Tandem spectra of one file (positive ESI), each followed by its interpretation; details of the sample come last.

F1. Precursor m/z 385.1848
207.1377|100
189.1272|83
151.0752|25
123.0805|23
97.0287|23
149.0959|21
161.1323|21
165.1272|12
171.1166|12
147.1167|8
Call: Likely formula C19H28O8 ([M+H]+, ion C19H29O8+). (p = 0.75). Elutes at 3.3 min.
Peak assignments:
m/z 207.1377 C13H19O2+
m/z 189.1272 C13H17O+
m/z 171.1166 C13H15+
m/z 165.1272 C11H17O+
m/z 161.1323 C12H17+
m/z 151.0752 C9H11O2+
m/z 149.0959 C10H13O+
m/z 147.1167 C11H15+
m/z 123.0805 C8H11O+
m/z 97.0287 C5H5O2+

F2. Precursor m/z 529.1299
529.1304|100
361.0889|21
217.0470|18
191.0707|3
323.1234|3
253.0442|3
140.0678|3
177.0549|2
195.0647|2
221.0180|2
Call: Tentative composition C24H26NaO12+. This ion alone may not settle the call. Elutes at 3.3 min.

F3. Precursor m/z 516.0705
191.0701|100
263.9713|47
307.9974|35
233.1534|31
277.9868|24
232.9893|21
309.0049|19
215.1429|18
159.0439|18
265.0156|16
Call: Reads as metal adduct ion. (p = 0.53). Elutes at 3.3 min.

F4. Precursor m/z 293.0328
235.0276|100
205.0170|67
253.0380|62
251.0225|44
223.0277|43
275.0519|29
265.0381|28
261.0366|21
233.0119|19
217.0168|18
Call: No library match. Ranked ion formulas (unconfirmed): C10H13O8S+ (score 0.15, explains 63%). Mass differences fit CO to 265.0381, C2H2O to 251.0225, C2H4O2 to 233.0119. Elutes at 3.4 min.

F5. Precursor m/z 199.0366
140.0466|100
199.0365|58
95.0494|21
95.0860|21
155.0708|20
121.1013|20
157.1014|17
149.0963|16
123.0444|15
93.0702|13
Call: Composition C10H8NaO3+; not identified further. This ion alone may not settle the call. Elutes at 3.4 min.

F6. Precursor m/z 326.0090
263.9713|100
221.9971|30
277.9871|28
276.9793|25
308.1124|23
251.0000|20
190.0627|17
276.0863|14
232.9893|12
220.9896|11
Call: Reads as metal adduct ion. (p = 0.72). Elutes at 3.4 min.

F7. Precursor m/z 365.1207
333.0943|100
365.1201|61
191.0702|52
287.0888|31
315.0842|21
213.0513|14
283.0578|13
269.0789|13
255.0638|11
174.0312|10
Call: Tentative composition C16H22NaO8+. (p = 0.63). Elutes at 3.4 min.
Peak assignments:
m/z 365.1201 C16H22NaO8+ (precursor)
m/z 333.0943 C15H18NaO7+ (loss of CH4O)
m/z 287.0888 C14H16NaO5+ (loss of C2H6O3)
m/z 191.0702 C11H11O3+

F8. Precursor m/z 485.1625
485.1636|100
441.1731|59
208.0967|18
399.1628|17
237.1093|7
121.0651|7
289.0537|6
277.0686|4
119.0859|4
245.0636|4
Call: Likely formula C20H30O12 ([M+Na]+, ion C20H30NaO12+). (p = 0.88). Elutes at 3.4 min.
Peak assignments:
m/z 485.1636 C20H30NaO12+ (precursor)
m/z 441.1731 C19H30NaO10+ (loss of CO2)
m/z 399.1628 C17H28NaO9+ (loss of C3H2O3)
m/z 289.0537 C9H14NaO9+
m/z 277.0686 C12H14NaO6+
m/z 245.0636 C8H14NaO7+
m/z 237.1093 C11H18NaO4+
m/z 121.0651 C8H9O+
m/z 119.0859 C9H11+

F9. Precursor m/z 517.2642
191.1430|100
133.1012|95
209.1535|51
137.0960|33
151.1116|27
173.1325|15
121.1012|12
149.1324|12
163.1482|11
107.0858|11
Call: [M+H]+ of C25H40O11; a weak lead is Gusanlungionoside A, CC1=CC(=O)CC(C)(C)C1C=CC(C)OC1OC(CO)C(O)C(O)C1OC1OC(C)C(O)C(O)C1O or something close to it. (p = 0.51). Elutes at 3.4 min.
Peak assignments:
m/z 209.1535 C13H21O2+
m/z 191.1430 C13H19O+
m/z 173.1325 C13H17+
m/z 163.1482 C12H19+
m/z 151.1116 C10H15O+
m/z 149.1324 C11H17+
m/z 137.0960 C9H13O+
m/z 133.1012 C10H13+
m/z 121.1012 C9H13+
m/z 107.0858 C8H11+
Candidates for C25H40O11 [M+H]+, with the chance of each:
Gusanlungionoside A, CC1=CC(=O)CC(C)(C)C1C=CC(C)OC1OC(CO)C(O)C(O)C1OC1OC(C)C(O)C(O)C1O (6%)
Eriojaposide B, CC1=CC(=O)CC(C)(C)C1C=CC(C)OC1OC(COC2OC(C)C(O)C(O)C2O)C(O)C(O)C1O (4%)
not listed (90%)

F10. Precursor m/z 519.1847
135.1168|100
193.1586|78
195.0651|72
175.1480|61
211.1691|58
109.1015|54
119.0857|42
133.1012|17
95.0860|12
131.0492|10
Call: Likely formula C24H32O11 ([M+Na]+, ion C24H32NaO11+). A better scan would help confirm this. (p = 0.88). Elutes at 3.4 min.
Peak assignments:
m/z 211.1691 C13H23O2+
m/z 195.0651 C10H11O4+
m/z 193.1586 C13H21O+
m/z 175.1480 C13H19+
m/z 135.1168 C10H15+
m/z 133.1012 C10H13+
m/z 131.0492 C9H7O+
m/z 119.0857 C9H11+
m/z 109.1015 C8H13+
m/z 95.0860 C7H11+

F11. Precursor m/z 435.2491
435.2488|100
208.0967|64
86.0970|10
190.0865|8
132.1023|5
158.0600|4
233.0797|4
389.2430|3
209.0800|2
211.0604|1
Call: Tentative composition C23H35N2O6+. (p = 0.87). Elutes at 3.5 min.
Peak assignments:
m/z 435.2488 C23H35N2O6+ (precursor)
m/z 208.0967 C11H14NO3+
m/z 190.0865 C11H12NO2+
m/z 158.0600 C10H8NO+
m/z 132.1023 C6H14NO2+
m/z 86.0970 C5H12N+
Candidates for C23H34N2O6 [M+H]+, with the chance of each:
CCC(C)C(C(=O)O)N(C(=O)CCCCCO)C(=O)C(Cc1ccccc1)NC(C)=O (in silico) (13%)
not listed (87%)

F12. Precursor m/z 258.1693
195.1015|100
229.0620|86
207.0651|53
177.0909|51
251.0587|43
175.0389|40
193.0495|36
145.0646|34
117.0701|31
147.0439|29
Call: Likely formula C13H20O4 ([M+NH4]+, ion C13H24NO4+). Some main peaks are unassigned, so the spectrum may be mixed. Elutes at 3.5 min.

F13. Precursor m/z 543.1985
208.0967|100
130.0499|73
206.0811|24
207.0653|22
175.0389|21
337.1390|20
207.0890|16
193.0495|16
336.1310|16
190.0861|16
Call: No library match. Formula: undetermined. Low-mass fragments fit 130.0499 C5H8NO3+. Elutes at 3.5 min.

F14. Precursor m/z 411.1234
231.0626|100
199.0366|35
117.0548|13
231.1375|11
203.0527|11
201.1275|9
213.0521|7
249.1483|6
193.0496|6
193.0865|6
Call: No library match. Ranked ion formulas (unconfirmed): C21H24NaO5S+ (score 0.09, explains 91%). Low-mass fragments fit 117.0548 C5H9O3+. Elutes at 3.5 min.

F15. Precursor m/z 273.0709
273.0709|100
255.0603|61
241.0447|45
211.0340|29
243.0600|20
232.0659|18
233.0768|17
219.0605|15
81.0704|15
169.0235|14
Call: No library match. Formula: undetermined. Mass differences fit H2O to 255.0603, CH2O to 243.0600, CH4O to 241.0447. Low-mass fragments fit 81.0704 C6H9+. Elutes at 3.5 min.

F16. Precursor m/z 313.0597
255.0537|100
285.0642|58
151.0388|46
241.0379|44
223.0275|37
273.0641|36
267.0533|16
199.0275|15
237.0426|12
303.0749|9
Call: Reads as metal adduct ion. (p = 0.58). Elutes at 3.5 min.

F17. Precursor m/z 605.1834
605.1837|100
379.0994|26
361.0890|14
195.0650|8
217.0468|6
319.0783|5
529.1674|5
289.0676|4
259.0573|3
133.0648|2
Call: Likely formula C27H34O14 ([M+Na]+, ion C27H34NaO14+). Elutes at 3.5 min.

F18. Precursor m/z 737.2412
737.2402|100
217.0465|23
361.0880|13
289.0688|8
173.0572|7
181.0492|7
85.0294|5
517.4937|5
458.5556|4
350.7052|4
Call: Likely formula C36H42O15 ([M+Na]+, ion C36H42NaO15+). Elutes at 3.5 min.

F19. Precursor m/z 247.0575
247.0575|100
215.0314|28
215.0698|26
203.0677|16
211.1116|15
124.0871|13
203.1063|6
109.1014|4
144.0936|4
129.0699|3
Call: Likely formula C11H12O5 ([M+Na]+, ion C11H12NaO5+). Elutes at 3.6 min.

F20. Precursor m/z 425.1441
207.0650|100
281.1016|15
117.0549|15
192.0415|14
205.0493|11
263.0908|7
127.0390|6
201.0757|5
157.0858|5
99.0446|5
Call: Tentative composition C20H25O10+. (p = 0.69). Elutes at 3.6 min.
Peak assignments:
m/z 281.1016 C14H17O6+
m/z 207.0650 C11H11O4+
m/z 205.0493 C11H9O4+
m/z 201.0757 C9H13O5+
m/z 192.0415 C10H8O4+•
m/z 157.0858 C8H13O3+
m/z 127.0390 C6H7O3+
m/z 117.0549 C5H9O3+
m/z 99.0446 C5H7O2+

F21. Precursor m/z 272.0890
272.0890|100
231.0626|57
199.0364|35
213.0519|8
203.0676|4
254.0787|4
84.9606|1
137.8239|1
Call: Tentative composition C13H15NNaO4+. This ion alone may not settle the call. (p = 0.83). Elutes at 3.6 min.
Peak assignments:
m/z 272.0890 C13H15NNaO4+ (precursor)
m/z 254.0787 C13H13NNaO3+ (loss of H2O)
m/z 231.0626 C11H12NaO4+ (loss of C2H3N)
m/z 213.0519 C11H10NaO3+ (loss of C2H5NO)
m/z 203.0676 C10H12NaO3+ (loss of C3H3NO)
m/z 199.0364 C10H8NaO3+ (loss of C3H7NO)

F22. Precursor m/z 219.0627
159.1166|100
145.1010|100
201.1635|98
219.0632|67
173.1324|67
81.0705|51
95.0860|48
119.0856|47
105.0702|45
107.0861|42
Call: Likely formula C10H12O4 ([M+Na]+, ion C10H12NaO4+). Some main peaks are unassigned, so the spectrum may be mixed. Elutes at 3.6 min.

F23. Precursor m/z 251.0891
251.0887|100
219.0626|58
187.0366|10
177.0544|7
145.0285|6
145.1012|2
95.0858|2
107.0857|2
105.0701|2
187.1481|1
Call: Likely formula C11H16O5 ([M+Na]+, ion C11H16NaO5+). (p = 0.79). Elutes at 3.6 min.
Peak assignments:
m/z 251.0887 C11H16NaO5+ (precursor)
m/z 219.0626 C10H12NaO4+ (loss of CH4O)
m/z 177.0544 C10H9O3+ (loss of CH7NaO2)
m/z 145.0285 C9H5O2+

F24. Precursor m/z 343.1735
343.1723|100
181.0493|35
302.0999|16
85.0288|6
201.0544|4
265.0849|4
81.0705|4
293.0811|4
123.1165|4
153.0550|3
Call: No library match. Formula: undetermined. Low-mass fragments fit 153.0550 C8H9O3+, 85.0288 C4H5O2+, 81.0705 C6H9+. Elutes at 3.6 min.

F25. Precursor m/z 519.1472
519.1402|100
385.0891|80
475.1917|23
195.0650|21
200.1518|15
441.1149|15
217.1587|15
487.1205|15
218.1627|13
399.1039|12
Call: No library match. Formula: undetermined. Elutes at 3.7 min.

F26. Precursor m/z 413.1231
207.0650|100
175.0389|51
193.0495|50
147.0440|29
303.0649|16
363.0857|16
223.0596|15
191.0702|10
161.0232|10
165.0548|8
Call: Tentative composition C22H21O8+. (p = 0.59). Elutes at 3.7 min.
Peak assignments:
m/z 303.0649 C19H11O4+
m/z 223.0596 C11H11O5+
m/z 207.0650 C11H11O4+
m/z 193.0495 C10H9O4+
m/z 191.0702 C11H11O3+
m/z 175.0389 C10H7O3+
m/z 165.0548 C9H9O3+
m/z 161.0232 C9H5O3+
m/z 147.0440 C9H7O2+

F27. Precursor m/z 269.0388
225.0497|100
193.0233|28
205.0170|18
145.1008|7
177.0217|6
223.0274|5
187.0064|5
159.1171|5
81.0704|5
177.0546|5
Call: Reads as calcium adduct ion (CaC10H15NO3S+). (p = 0.62). Elutes at 3.7 min.

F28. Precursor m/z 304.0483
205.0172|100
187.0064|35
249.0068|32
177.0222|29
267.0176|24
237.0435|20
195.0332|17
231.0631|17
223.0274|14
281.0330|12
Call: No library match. Ranked ion formulas (unconfirmed): C11H14NO7S+ (score 0.47, explains 63%). Elutes at 3.7 min.

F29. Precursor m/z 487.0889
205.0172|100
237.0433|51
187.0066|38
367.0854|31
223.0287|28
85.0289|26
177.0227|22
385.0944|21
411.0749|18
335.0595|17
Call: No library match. Formula: undetermined. Low-mass fragments fit 85.0289 C4H5O2+. Elutes at 3.7 min.

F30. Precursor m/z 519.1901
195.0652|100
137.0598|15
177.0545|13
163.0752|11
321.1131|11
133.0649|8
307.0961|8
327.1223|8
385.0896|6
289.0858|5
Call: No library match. Ranked ion formulas (unconfirmed): C24H31N4O7S+ (score 0.10, explains 91%). Elutes at 3.7 min.

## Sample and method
Species: Stachytarpheta cayennensis
Mass spectrometer: Q Exactive
Extract: methanol-water (4:1)
Material: plant
Method: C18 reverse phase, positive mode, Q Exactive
Latitude and longitude as deposited: 21.63 N, 158.04 W
Project: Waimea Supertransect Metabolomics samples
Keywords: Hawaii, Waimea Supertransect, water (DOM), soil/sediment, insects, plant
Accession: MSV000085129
